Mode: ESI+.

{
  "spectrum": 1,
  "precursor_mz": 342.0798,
  "peakList": [[140.046, 9], [168.067, 32], [203.037, 34], [205.033, 25], [262.088, 13], [270.045, 9, "C16H10ClFN+ loss of C2H4N2O"], [289.106, 17], [296.049, 15], [297.056, 22, "C17H11ClFN2+ loss of CH3NO"], [304.061, 19], [324.069, 100, "C18H12ClFN3+ loss of H2O"], [325.069, 10], [326.067, 46], [342.076, 33, "C18H14ClFN3O+ precursor"]]
}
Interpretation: Likely alpha-Hydroxymidazolam, OCc1ncc2n1-c1ccc(Cl)cc1C(c1ccccc1F)=NC2 (C18H13ClFN3O, [M+H]+). Retention 4.9 min.
Candidates for C18H13ClFN3O [M+H]+, with the chance of each: alpha-Hydroxymidazolam, OCc1ncc2n1-c1ccc(Cl)cc1C(c1ccccc1F)=NC2, p=88% | not listed, p=12%

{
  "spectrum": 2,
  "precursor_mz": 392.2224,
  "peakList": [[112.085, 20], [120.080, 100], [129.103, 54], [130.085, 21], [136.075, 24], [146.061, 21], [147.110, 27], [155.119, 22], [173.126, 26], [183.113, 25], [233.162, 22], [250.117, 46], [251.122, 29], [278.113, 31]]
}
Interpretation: Fragments with one fitting formula: 155.119 C8H15N2O+. Retention 3.3 min.

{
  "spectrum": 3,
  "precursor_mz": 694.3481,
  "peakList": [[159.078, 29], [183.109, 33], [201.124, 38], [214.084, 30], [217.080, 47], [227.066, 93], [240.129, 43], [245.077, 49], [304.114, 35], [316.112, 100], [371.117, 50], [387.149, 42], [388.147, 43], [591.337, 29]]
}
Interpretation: No annotation. Retention 3.6 min.

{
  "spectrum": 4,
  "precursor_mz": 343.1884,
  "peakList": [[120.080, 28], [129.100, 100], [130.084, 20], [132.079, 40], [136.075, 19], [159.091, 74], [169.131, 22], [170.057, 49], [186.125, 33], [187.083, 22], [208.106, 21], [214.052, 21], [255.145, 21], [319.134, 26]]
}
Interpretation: No annotation. Retention 2.9 min.

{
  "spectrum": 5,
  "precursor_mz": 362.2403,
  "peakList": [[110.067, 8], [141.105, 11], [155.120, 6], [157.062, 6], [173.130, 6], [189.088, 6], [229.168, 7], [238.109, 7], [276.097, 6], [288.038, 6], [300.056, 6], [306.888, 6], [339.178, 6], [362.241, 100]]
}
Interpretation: Ion formula probably C18H33N3NaO3+. Another ion of the same compound would help confirm this. Retention 3.0 min.

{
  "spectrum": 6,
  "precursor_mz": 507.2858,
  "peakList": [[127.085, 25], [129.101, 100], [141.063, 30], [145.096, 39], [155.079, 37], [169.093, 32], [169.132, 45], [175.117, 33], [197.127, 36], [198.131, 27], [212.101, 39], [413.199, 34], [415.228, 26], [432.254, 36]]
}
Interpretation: Mass differences fit C2H5NO2 to 432.254. Fragments with one fitting formula: 145.096 C6H13N2O2+. Retention 4.7 min.

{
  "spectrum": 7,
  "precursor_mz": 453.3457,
  "peakList": [[110.070, 18, "C5H8N3+"], [113.109, 14], [114.091, 31, "C6H12NO+"], [120.080, 26], [129.103, 31], [209.166, 67], [226.157, 13, "C16H20N+"], [226.188, 21, "C12H24N3O+"], [227.180, 16, "C17H23+"], [228.161, 15], [322.251, 76], [435.334, 70, "C24H43N4O3+ loss of H2O"], [436.338, 18], [453.345, 100, "C24H45N4O4+ precursor"]]
}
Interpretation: Ion formula probably C24H45N4O4+. A better scan would help confirm this. Retention 3.8 min.

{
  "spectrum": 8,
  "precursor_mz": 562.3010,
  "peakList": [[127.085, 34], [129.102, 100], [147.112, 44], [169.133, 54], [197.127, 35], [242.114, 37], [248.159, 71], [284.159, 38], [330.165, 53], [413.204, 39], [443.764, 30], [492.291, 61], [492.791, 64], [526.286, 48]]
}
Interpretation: No confident match or formula. Retention 3.9 min.

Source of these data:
Organism or sample type: Homo sapiens
Instrument: maXis
Preparation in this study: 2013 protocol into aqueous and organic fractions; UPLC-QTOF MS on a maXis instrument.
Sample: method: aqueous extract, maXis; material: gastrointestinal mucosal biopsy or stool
Data set: Human dataset
